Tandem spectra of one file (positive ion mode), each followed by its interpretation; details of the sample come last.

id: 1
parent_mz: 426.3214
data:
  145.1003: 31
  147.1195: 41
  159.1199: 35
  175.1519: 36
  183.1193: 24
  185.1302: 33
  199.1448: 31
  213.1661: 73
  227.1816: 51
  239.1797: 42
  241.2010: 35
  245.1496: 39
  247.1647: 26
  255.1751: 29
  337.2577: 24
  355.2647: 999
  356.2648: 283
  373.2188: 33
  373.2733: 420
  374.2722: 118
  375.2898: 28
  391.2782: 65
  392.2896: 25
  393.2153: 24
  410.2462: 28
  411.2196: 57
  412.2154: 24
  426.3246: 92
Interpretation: [M+NH4]+ of C24H40O5; a weak lead is cholic acid, CC(CCC(=O)O)C1CCC2C3C(O)CC4CC(O)CCC4(C)C3CC(O)C12C or something close to it. Class: Steroids and steroid derivatives. This scan alone may not settle the call. RT 4.5 min.
Peak formulas, by exact mass: 355.2647 C24H35O2+ loss of H9NO3; 373.2733 C24H37O3+ loss of 2 H2O + NH3; 374.2722 C23H36NO3+ loss of CH8O2; 426.3246 precursor
Candidates for C24H40O5 [M+NH4]+, with the chance of each: cholic acid, CC(CCC(=O)O)C1CCC2C3C(O)CC4CC(O)CCC4(C)C3CC(O)C12C (9%); 1,3,12-Trihydroxycholan-24-oic acid, CC(CCC(=O)O)C1CCC2C3CCC4CC(O)CC(O)C4(C)C3CC(O)C12C (5%); 1beta,3alpha,7alpha-Trihydroxy-5beta-cholan-24-oic Acid, CC(CCC(=O)O)C1CCC2C3C(O)CC4CC(O)CC(O)C4(C)C3CCC12C (5%); avicholic acid, CC(CCC(=O)O)C1C(O)CC2C3C(O)CC4CC(O)CCC4(C)C3CCC21C (4%); none of these (77%)

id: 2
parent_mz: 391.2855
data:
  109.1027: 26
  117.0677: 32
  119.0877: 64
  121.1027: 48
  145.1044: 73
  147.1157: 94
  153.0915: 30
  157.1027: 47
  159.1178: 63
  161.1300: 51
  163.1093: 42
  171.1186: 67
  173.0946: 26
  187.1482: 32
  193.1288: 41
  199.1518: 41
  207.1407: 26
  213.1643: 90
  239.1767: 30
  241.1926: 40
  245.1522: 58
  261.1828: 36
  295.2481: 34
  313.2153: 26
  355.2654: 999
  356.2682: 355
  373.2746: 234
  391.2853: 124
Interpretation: The ion is C24H39O4+. This scan alone may not settle the call. RT 4.5 min.
Peak formulas, by exact mass: 147.1157 C11H15+; 159.1178 C12H15+; 213.1643 C16H21+; 245.1522 C16H21O2+; 355.2654 C24H35O2+ loss of 2 H2O; 373.2746 C24H37O3+ loss of H2O; 391.2853 precursor

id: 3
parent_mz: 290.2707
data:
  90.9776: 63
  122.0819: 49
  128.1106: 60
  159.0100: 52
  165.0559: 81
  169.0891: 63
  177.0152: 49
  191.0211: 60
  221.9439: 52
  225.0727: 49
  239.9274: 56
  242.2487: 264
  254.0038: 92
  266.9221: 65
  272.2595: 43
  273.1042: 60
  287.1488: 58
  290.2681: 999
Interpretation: Best ion formula, uncertain: C16H36NO3+. This scan alone may not settle the call. RT 4.7 min.

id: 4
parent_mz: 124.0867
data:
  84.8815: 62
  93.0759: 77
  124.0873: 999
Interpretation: Best ion formula, uncertain: C6H10N3+. This scan alone may not settle the call. RT 4.7 min.

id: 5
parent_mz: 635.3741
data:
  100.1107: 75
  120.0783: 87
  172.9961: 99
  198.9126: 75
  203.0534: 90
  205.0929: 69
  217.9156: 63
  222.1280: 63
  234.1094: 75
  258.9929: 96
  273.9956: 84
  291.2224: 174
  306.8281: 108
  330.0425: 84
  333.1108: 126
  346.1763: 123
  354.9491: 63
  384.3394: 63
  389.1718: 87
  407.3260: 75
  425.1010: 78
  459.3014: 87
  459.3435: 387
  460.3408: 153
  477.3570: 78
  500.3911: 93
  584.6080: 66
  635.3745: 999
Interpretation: Best ion formula, uncertain: C33H56NaO10+. This scan alone may not settle the call. RT 4.8 min.

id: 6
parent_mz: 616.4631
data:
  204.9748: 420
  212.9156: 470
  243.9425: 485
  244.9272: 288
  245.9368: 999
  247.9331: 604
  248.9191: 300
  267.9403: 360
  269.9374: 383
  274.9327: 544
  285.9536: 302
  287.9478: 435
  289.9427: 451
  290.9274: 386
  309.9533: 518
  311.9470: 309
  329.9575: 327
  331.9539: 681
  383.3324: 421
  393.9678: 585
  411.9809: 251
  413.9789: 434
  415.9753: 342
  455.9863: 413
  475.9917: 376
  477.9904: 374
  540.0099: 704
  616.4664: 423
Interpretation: The ion is C30H66NO11+. This scan alone may not settle the call. Much of the strong signal is not assigned to this ion. RT 4.8 min.

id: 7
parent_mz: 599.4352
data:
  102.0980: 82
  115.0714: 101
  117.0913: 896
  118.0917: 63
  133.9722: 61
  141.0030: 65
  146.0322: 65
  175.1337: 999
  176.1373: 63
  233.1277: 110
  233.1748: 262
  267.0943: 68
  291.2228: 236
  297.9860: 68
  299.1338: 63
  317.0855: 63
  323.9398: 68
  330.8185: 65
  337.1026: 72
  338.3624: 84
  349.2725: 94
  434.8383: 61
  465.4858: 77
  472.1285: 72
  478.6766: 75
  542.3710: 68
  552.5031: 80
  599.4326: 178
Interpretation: [M+H]+ of C30H62O11; best candidate, uncertain: PPG (10), CC(O)COC(C)COC(C)COC(C)COC(C)COC(C)COC(C)COC(C)COC(C)COC(C)CO. Class: Organooxygen compounds. RT 4.8 min.
Peak formulas, by exact mass: 117.0913 C6H13O2+; 141.0030 C2H5O7+; 175.1337 C9H19O3+; 233.1748 C12H25O4+; 299.1338 C11H23O9+; 599.4326 precursor
Candidates for C30H62O11 [M+H]+, with the chance of each: PPG (10), CC(O)COC(C)COC(C)COC(C)COC(C)COC(C)COC(C)COC(C)COC(C)COC(C)CO (58%); CC(O)COC(C)COC(C)COC(C)COC(C)COCC(C)OCC(C)OCC(C)OCC(C)OCC(C)O (17%); none of these (25%)

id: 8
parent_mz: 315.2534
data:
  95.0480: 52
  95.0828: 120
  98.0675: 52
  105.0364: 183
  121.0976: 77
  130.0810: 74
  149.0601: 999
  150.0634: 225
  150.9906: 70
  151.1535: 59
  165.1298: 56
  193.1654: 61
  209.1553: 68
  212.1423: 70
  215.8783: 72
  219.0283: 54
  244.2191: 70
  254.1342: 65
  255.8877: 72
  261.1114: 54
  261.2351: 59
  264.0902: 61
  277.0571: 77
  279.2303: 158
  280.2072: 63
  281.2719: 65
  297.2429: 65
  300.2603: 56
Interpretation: C18H35O4+; most likely C18H34O4 as [M+H]+. No structure assigned. RT 4.9 min.

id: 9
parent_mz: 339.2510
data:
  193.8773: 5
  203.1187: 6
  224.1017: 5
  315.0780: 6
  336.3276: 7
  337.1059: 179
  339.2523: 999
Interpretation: Best ion formula, uncertain: C18H36NaO4+. RT 4.9 min.

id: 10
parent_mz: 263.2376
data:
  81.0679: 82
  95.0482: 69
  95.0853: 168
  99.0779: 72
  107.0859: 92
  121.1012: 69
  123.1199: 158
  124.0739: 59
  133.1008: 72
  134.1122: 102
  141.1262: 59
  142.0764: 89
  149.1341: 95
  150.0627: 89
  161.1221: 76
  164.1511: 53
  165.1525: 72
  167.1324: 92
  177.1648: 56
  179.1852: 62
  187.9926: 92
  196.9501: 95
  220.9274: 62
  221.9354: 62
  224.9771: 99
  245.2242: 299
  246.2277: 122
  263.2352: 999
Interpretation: The ion is C18H31O+. RT 4.9 min.

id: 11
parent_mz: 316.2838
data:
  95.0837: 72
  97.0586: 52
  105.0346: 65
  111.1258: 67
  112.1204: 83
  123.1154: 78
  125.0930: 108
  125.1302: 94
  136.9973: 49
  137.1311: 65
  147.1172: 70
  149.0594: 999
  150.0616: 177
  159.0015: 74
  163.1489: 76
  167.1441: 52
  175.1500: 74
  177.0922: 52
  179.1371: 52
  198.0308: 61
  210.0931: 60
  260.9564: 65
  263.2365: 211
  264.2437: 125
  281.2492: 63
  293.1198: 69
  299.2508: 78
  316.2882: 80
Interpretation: The ion is C18H38NO3+. This scan alone may not settle the call. RT 4.9 min.

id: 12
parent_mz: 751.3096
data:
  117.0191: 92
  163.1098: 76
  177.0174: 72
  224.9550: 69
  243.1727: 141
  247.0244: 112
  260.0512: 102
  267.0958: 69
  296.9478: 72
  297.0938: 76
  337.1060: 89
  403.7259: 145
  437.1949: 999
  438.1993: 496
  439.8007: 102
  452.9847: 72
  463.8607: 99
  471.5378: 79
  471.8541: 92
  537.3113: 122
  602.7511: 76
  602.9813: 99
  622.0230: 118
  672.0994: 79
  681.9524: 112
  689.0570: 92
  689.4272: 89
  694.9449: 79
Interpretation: Formula candidates: C44H47O11+ 0.18. RT 5.0 min.

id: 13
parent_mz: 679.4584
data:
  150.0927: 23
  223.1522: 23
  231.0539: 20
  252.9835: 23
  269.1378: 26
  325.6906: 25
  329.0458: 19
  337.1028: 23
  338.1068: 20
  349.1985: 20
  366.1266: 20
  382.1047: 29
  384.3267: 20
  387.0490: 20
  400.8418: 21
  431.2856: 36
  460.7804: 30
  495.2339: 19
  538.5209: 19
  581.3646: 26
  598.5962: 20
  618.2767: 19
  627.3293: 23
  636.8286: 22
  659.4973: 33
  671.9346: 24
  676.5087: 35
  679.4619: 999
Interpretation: Best ion formula, uncertain: C33H68NaO12+. Another ion of the same compound would help confirm this. RT 5.1 min.

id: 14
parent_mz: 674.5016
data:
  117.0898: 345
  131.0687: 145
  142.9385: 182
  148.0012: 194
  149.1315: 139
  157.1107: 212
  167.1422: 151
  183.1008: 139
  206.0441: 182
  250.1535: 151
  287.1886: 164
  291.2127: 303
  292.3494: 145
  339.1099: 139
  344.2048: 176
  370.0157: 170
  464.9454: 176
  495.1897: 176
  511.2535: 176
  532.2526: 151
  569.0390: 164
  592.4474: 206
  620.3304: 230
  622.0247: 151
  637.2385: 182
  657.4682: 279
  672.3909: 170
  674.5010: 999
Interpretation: Best ion formula, uncertain: C33H72NO12+. This scan alone may not settle the call. RT 5.1 min.

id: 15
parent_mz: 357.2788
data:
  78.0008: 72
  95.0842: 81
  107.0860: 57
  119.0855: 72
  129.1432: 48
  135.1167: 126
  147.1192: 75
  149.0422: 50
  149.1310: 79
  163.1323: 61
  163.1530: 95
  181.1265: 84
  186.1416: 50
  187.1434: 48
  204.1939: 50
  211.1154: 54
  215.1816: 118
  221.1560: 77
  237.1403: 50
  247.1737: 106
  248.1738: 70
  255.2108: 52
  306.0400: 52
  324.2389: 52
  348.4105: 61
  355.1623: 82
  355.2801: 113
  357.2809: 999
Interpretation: The ion is C24H37O2+. RT 5.1 min.

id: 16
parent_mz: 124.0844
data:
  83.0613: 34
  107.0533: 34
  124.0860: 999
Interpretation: Best ion formula, uncertain: C4H11N3Na+. This scan alone may not settle the call. RT 5.3 min.
Peak formulas, by exact mass: 83.0613 C4H7N2+ loss of H4NNa; 124.0860 precursor

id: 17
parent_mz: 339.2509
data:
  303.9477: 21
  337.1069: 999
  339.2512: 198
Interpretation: Best ion formula, uncertain: C18H36NaO4+. This scan alone may not settle the call. Much of the strong signal is not assigned to this ion. RT 5.3 min.

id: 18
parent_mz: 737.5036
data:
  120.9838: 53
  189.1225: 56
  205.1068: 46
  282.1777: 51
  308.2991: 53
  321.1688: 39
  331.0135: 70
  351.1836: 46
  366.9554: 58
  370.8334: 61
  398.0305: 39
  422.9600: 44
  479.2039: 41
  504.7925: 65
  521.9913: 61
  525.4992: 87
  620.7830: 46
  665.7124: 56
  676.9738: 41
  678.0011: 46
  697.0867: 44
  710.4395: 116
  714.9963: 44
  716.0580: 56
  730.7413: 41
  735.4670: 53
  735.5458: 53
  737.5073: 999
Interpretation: Best ion formula, uncertain: C36H74NaO13+. Another ion of the same compound would help confirm this. RT 5.4 min.

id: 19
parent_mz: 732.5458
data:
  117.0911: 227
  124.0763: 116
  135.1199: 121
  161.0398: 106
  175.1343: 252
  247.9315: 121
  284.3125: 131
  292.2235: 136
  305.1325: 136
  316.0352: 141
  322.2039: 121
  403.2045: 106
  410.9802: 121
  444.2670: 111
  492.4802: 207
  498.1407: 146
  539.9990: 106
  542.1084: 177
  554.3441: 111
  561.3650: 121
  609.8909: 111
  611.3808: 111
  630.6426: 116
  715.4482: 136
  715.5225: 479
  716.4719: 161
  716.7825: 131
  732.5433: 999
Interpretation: Best ion formula, uncertain: C36H78NO13+. This scan alone may not settle the call. RT 5.4 min.

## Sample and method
Species: Homo sapiens
Mass spectrometer: impact
Study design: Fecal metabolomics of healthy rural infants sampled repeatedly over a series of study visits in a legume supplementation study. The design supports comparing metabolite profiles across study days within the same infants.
Time: day 0
Material: feces
Clinical group: healthy
Extract: ethanol-water (9:1)
Method: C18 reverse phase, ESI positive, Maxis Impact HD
Data set: Malawi Legume Study
Accession: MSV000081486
